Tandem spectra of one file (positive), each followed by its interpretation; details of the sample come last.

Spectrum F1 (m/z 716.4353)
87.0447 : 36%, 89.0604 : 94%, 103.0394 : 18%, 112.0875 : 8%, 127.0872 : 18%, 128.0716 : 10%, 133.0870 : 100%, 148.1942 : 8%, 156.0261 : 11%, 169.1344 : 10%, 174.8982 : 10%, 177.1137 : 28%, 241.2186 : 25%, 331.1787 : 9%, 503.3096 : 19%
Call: Tentative composition C36H58N7O8+. This spectrum alone may not be enough to confirm it. (p = 0.71) The spectrum may be mixed. RT = 1.5 min Collision energy 35.
Annotated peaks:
  m/z 169.1344 C9H17N2O+
  m/z 128.0716 C6H10NO2+
  m/z 127.0872 C6H11N2O+
  m/z 112.0875 C5H10N3+
  m/z 103.0394 C4H7O3+
  m/z 87.0447 C4H7O2+

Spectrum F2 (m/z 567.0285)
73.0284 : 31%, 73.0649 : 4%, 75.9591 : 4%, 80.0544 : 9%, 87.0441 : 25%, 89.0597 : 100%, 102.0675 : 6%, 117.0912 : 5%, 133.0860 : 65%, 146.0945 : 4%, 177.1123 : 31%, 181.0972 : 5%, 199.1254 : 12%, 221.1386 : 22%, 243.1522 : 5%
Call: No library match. Formula: undetermined. By mass alone: 89.0597 C4H9O2+, 87.0441 C4H7O2+, 73.0284 C3H5O2+. Often a marker: 89.0597 (polyethylene glycol unit); isomers are possible. The spectrum may be mixed. RT = 1.5 min Collision energy 35.

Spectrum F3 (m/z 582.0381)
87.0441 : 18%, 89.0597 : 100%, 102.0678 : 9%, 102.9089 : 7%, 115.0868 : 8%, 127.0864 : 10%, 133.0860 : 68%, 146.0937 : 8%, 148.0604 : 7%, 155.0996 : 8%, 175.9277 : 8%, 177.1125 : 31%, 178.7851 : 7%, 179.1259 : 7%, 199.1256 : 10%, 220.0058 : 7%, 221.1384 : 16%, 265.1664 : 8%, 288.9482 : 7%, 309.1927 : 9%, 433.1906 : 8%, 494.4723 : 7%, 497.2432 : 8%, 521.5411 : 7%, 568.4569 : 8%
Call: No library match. Formula: undetermined. By mass alone: 127.0864 C6H11N2O+, 115.0868 C5H11N2O+, 89.0597 C4H9O2+, 87.0441 C4H7O2+. Often a marker: 89.0597 (polyethylene glycol unit); isomers are possible. RT = 1.6 min Collision energy 35.

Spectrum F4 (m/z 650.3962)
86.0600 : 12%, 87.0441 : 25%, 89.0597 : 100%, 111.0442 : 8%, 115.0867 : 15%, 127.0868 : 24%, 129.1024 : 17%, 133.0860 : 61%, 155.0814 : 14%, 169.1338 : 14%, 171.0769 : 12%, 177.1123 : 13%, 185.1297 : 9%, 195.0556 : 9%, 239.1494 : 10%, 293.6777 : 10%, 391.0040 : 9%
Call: Likely formula C28H56O15 ([M+NH4]+, ion C28H60NO15+). A better scan would help confirm this. (p = 0.84) The spectrum may be mixed. RT = 1.6 min Collision energy 35.
Annotated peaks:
  m/z 239.1494 C10H23O6+
  m/z 177.1123 C8H17O4+
  m/z 111.0442 C6H7O2+
  m/z 89.0597 C4H9O2+
  m/z 87.0441 C4H7O2+
Ranked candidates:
  COC(=O)CCOCCOCCOCCOCCOCCOCCOCCOCCOCCOCCOCCOCCO as [M+NH4]+ (0.19)
  CC(=O)OCCOCCOCCOCCOCCOCCOCCOCCOCCOCCOCCOCCOCCO as [M+NH4]+ (0.07)
  NOCCOCCOCCOCCOCCOCCOCCOCCOCCOCCOCCOCCOCCOCCO as [M+H]+ (0.05)
  other (0.69)

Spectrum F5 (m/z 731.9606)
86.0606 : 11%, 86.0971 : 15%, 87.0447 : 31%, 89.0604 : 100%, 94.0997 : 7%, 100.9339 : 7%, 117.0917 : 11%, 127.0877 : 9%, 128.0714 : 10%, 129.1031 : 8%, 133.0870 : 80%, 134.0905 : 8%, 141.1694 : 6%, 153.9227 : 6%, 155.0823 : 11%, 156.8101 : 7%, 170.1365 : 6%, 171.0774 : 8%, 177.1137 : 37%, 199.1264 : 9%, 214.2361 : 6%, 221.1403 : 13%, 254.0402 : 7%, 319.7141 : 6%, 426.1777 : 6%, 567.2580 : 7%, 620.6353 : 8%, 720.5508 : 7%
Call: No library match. Formula: undetermined. By mass alone: 117.0917 C6H13O2+, 89.0604 C4H9O2+, 87.0447 C4H7O2+, 86.0971 C5H12N+, 86.0606 C4H8NO+. Often a marker: 89.0604 (polyethylene glycol unit); isomers are possible. The spectrum may be mixed. RT = 1.6 min Collision energy 35.

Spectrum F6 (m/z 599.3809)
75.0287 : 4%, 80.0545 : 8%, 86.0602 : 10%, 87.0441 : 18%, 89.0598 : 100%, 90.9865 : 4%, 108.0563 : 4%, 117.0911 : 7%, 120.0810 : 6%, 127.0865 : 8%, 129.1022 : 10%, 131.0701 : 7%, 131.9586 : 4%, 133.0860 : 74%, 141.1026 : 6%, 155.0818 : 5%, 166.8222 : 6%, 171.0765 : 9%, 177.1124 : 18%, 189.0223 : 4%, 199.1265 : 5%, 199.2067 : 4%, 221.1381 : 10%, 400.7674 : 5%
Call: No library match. Formula: undetermined. By mass alone: 171.0765 C7H11N2O3+, 155.0818 C7H11N2O2+, 141.1026 C7H13N2O+, 131.0701 C6H11O3+, 129.1022 C6H13N2O+, 127.0865 C6H11N2O+, 120.0810 C8H10N+, 117.0911 C6H13O2+, 89.0598 C4H9O2+, 87.0441 C4H7O2+, 86.0602 C4H8NO+. Often a marker: 89.0598 (polyethylene glycol unit); isomers are possible. RT = 1.6 min Collision energy 35.

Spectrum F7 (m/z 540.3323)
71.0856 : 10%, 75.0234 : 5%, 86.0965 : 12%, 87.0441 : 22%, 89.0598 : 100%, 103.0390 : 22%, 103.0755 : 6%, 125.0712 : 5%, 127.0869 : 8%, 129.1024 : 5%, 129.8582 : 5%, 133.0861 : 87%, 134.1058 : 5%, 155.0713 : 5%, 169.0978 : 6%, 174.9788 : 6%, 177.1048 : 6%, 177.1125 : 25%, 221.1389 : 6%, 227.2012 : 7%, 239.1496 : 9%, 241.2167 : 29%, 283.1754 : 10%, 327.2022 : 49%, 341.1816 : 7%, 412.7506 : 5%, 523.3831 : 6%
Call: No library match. Formula: undetermined. By mass alone: 129.1024 C6H13N2O+, 127.0869 C6H11N2O+, 125.0712 C6H9N2O+, 103.0755 C5H11O2+, 103.0390 C4H7O3+, 89.0598 C4H9O2+, 87.0441 C4H7O2+, 86.0965 C5H12N+, 71.0856 C5H11+. Often a marker: 89.0598 (polyethylene glycol unit); isomers are possible. RT = 1.6 min Collision energy 35.

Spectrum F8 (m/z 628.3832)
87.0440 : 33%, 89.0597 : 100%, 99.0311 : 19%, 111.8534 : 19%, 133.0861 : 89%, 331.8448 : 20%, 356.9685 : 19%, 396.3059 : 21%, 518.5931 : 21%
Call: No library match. Formula: undetermined. By mass alone: 89.0597 C4H9O2+, 87.0440 C4H7O2+. Often a marker: 89.0597 (polyethylene glycol unit); isomers are possible. The spectrum may be mixed. RT = 1.6 min Collision energy 35.

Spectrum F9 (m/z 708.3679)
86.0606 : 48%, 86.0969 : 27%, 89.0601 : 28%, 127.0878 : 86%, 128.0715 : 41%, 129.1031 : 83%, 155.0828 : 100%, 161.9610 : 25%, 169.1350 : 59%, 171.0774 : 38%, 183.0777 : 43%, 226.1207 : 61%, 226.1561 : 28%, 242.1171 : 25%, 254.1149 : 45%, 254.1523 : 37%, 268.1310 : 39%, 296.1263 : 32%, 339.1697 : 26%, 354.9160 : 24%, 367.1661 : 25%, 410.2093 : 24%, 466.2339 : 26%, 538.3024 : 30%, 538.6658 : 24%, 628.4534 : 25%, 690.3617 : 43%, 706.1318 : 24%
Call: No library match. Formula: undetermined. By mass alone: 89.0601 C4H9O2+, 86.0969 C5H12N+, 86.0606 C4H8NO+. Often a marker: 89.0601 (polyethylene glycol unit), 86.0969 (leucine or isoleucine immonium); isomers are possible. RT = 1.6 min Collision energy 35.

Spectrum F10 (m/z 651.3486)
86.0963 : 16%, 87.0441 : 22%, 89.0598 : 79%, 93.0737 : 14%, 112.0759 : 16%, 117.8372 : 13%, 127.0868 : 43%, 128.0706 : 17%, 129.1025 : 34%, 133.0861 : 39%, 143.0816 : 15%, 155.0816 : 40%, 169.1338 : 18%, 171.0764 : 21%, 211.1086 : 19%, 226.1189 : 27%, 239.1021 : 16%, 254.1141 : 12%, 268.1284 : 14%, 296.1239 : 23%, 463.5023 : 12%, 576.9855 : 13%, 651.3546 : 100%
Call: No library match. Formula: undetermined. By mass alone: 171.0764 C7H11N2O3+, 169.1338 C9H17N2O+, 155.0816 C7H11N2O2+, 143.0816 C6H11N2O2+, 129.1025 C6H13N2O+, 128.0706 C6H10NO2+, 127.0868 C6H11N2O+, 112.0759 C6H10NO+, 89.0598 C4H9O2+, 87.0441 C4H7O2+, 86.0963 C5H12N+. Often a marker: 89.0598 (polyethylene glycol unit), 86.0963 (leucine or isoleucine immonium); isomers are possible. The spectrum may be mixed. RT = 1.6 min Collision energy 35.

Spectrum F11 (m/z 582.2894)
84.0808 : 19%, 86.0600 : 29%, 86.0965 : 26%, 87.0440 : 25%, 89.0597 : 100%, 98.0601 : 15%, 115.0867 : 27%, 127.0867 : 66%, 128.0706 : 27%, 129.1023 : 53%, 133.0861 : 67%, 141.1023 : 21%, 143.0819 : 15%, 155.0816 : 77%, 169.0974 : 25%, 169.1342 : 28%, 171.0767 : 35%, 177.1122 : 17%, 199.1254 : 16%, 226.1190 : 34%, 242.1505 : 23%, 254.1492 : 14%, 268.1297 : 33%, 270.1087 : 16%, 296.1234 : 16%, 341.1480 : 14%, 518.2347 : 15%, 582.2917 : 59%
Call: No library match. Formula candidates: C25H40N7O9+ (score 0.13, explains 100%). By mass alone: 171.0767 C7H11N2O3+, 169.1342 C9H17N2O+, 169.0974 C8H13N2O2+, 155.0816 C7H11N2O2+, 143.0819 C6H11N2O2+, 141.1023 C7H13N2O+, 129.1023 C6H13N2O+, 128.0706 C6H10NO2+, 127.0867 C6H11N2O+, 115.0867 C5H11N2O+, 98.0601 C5H8NO+, 89.0597 C4H9O2+, 87.0440 C4H7O2+, 86.0965 C5H12N+, 86.0600 C4H8NO+, 84.0808 C5H10N+. Often a marker: 89.0597 (polyethylene glycol unit), 86.0965 (leucine or isoleucine immonium), 84.0808 (lysine or pipecolate immonium); isomers are possible. RT = 1.6 min Collision energy 35.

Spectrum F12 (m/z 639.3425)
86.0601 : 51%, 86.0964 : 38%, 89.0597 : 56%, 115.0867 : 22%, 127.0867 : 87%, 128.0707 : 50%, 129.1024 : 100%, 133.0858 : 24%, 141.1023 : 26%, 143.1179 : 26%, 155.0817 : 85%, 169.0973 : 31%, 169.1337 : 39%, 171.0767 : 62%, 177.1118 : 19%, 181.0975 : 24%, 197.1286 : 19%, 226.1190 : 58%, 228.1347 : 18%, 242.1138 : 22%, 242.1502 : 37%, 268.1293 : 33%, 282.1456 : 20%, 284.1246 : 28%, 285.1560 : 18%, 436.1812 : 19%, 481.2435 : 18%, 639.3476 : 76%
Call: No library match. Formula: undetermined. By mass alone: 171.0767 C7H11N2O3+, 169.1337 C9H17N2O+, 169.0973 C8H13N2O2+, 155.0817 C7H11N2O2+, 143.1179 C7H15N2O+, 141.1023 C7H13N2O+, 129.1024 C6H13N2O+, 128.0707 C6H10NO2+, 127.0867 C6H11N2O+, 115.0867 C5H11N2O+, 89.0597 C4H9O2+, 86.0964 C5H12N+, 86.0601 C4H8NO+. Often a marker: 89.0597 (polyethylene glycol unit), 86.0964 (leucine or isoleucine immonium); isomers are possible. RT = 1.6 min Collision energy 35.

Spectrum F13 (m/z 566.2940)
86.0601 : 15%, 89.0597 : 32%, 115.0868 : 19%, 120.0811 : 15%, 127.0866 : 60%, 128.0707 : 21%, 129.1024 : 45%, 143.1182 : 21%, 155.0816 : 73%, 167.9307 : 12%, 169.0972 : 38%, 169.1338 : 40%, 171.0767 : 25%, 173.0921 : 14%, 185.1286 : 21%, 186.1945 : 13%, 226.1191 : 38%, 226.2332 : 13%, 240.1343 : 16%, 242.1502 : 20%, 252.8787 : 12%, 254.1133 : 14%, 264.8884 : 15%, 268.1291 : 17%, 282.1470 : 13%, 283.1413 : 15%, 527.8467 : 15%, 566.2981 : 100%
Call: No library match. Formula: undetermined. By mass alone: 173.0921 C7H13N2O3+, 171.0767 C7H11N2O3+, 169.1338 C9H17N2O+, 169.0972 C8H13N2O2+, 155.0816 C7H11N2O2+, 143.1182 C7H15N2O+, 129.1024 C6H13N2O+, 128.0707 C6H10NO2+, 127.0866 C6H11N2O+, 120.0811 C8H10N+, 115.0868 C5H11N2O+, 89.0597 C4H9O2+, 86.0601 C4H8NO+. Often a marker: 120.0811 (phenylalanine immonium), 89.0597 (polyethylene glycol unit); isomers are possible. RT = 1.6 min Collision energy 35.

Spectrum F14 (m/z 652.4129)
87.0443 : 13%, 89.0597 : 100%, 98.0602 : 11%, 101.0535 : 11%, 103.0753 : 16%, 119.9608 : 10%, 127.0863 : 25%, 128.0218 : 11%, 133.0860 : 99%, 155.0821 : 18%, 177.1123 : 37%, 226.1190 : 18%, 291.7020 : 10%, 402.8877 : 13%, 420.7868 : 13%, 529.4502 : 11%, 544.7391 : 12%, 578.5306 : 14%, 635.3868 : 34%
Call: [M+NH4]+ of C28H58O15; best candidate, uncertain: HO-PEG14-OH, OCCOCCOCCOCCOCCOCCOCCOCCOCCOCCOCCOCCOCCOCCO. (p = 0.59). RT = 1.6 min Collision energy 35.
Annotated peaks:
  m/z 635.3868 C28H59O15+ (NH3 lost)
  m/z 226.1190 C12H18O4+•
  m/z 177.1123 C8H17O4+
  m/z 103.0753 C5H11O2+
  m/z 89.0597 C4H9O2+
  m/z 87.0443 C4H7O2+
Ranked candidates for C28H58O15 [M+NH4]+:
  HO-PEG14-OH, OCCOCCOCCOCCOCCOCCOCCOCCOCCOCCOCCOCCOCCOCCO (0.59)
  other (0.41)

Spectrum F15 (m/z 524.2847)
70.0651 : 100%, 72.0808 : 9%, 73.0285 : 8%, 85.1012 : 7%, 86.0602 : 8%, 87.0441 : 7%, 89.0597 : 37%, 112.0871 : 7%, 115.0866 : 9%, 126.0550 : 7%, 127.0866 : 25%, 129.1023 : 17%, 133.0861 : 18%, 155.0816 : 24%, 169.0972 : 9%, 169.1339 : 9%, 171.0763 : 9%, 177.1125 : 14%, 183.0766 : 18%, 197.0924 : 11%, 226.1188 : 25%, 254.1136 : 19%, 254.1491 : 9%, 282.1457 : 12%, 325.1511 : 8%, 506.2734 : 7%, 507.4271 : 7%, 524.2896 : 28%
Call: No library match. Formula: undetermined. By mass alone: 171.0763 C7H11N2O3+, 169.1339 C9H17N2O+, 169.0972 C8H13N2O2+, 155.0816 C7H11N2O2+, 129.1023 C6H13N2O+, 127.0866 C6H11N2O+, 126.0550 C6H8NO2+, 115.0866 C5H11N2O+, 112.0871 C5H10N3+, 89.0597 C4H9O2+, 87.0441 C4H7O2+, 86.0602 C4H8NO+, 85.1012 C6H13+, 73.0285 C3H5O2+, 72.0808 C4H10N+, 70.0651 C4H8N+. Often a marker: 89.0597 (polyethylene glycol unit), 70.0651 (proline immonium); isomers are possible. The spectrum may be mixed. RT = 1.6 min Collision energy 35.

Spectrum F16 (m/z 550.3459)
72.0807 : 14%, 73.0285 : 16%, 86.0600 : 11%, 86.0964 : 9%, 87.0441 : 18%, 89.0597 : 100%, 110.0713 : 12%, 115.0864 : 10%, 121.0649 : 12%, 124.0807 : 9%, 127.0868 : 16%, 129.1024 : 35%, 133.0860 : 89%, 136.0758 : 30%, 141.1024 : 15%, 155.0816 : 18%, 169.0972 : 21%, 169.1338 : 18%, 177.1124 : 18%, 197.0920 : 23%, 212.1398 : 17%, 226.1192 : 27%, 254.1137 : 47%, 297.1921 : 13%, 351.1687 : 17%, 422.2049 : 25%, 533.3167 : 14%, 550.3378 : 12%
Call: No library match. Formula candidates: C24H48N5O9+ (score 0.63, explains 91%). If C24H48N5O9+: peaks explained: 533.3167 C24H45N4O9+, 254.1137 C11H16N3O4+, 226.1192 C10H16N3O3+, 212.1398 C10H18N3O2+, 197.0920 C9H13N2O3+, 177.1124 C8H17O4+, 169.1338 C9H17N2O+, 169.0972 C8H13N2O2+, 155.0816 C7H11N2O2+, 141.1024 C7H13N2O+, 136.0758 C8H10NO+, 129.1024 C6H13N2O+, 127.0868 C6H11N2O+, 121.0649 C8H9O+, 115.0864 C5H11N2O+, 110.0713 C5H8N3+, 89.0597 C4H9O2+, 87.0441 C4H7O2+, 86.0964 C5H12N+, 86.0600 C4H8NO+, 73.0285 C3H5O2+, 72.0807 C4H10N+. RT = 1.6 min Collision energy 35.

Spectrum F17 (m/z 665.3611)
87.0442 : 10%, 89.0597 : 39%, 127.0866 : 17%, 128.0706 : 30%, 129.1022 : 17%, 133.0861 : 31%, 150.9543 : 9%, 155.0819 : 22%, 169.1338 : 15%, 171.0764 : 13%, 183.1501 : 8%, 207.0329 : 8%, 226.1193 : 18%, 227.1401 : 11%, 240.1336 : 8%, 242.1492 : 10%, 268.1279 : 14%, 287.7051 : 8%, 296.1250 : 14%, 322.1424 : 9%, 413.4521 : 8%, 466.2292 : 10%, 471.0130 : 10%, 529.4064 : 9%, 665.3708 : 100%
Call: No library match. Formula: undetermined. By mass alone: 171.0764 C7H11N2O3+, 169.1338 C9H17N2O+, 155.0819 C7H11N2O2+, 129.1022 C6H13N2O+, 128.0706 C6H10NO2+, 127.0866 C6H11N2O+, 89.0597 C4H9O2+, 87.0442 C4H7O2+. Often a marker: 89.0597 (polyethylene glycol unit); isomers are possible. RT = 1.6 min Collision energy 35.

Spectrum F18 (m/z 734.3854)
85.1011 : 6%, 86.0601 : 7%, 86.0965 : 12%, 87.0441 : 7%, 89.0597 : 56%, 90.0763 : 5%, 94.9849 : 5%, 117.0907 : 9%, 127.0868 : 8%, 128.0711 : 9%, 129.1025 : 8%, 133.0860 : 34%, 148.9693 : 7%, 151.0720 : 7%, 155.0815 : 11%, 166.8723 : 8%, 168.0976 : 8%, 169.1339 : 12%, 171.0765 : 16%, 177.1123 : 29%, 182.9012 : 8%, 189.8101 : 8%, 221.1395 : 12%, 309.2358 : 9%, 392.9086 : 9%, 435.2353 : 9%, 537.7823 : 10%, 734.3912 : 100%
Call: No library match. Formula: undetermined. By mass alone: 171.0765 C7H11N2O3+, 169.1339 C9H17N2O+, 155.0815 C7H11N2O2+, 129.1025 C6H13N2O+, 128.0711 C6H10NO2+, 127.0868 C6H11N2O+, 89.0597 C4H9O2+, 87.0441 C4H7O2+, 86.0965 C5H12N+, 86.0601 C4H8NO+, 85.1011 C6H13+. Often a marker: 89.0597 (polyethylene glycol unit), 86.0965 (leucine or isoleucine immonium); isomers are possible. The spectrum may be mixed. RT = 1.6 min Collision energy 35.

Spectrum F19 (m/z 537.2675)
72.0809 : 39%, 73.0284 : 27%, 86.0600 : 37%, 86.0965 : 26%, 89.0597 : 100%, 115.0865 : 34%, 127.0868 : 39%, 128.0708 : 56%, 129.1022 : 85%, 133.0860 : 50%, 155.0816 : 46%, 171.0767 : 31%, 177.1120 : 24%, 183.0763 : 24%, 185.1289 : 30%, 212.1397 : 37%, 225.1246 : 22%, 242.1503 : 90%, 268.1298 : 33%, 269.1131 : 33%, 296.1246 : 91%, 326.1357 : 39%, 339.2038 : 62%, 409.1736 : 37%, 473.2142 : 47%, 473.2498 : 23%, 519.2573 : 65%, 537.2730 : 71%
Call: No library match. Formula candidates: C24H37N6O8+ (score 0.34, explains 100%). Losses from the precursor: H2O to 519.2573, CH2O2 + H2O to 473.2498. By mass alone: 171.0767 C7H11N2O3+, 155.0816 C7H11N2O2+, 129.1022 C6H13N2O+, 128.0708 C6H10NO2+, 127.0868 C6H11N2O+, 115.0865 C5H11N2O+, 89.0597 C4H9O2+, 86.0965 C5H12N+, 86.0600 C4H8NO+, 73.0284 C3H5O2+, 72.0809 C4H10N+. Often a marker: 89.0597 (polyethylene glycol unit), 86.0965 (leucine or isoleucine immonium); isomers are possible. RT = 1.6 min Collision energy 35.

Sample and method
Sample origin: Homo sapiens
Mass spectrometer: Obitrap ID-X Tribrid
Run details: decomposition stage: Fresh; method: reversed-phase C18, positive ESI, lipidomics; material: tibial bone; clinical group: deceased body donor; time: 2-10 days (fresh, pre-placement)
Dataset: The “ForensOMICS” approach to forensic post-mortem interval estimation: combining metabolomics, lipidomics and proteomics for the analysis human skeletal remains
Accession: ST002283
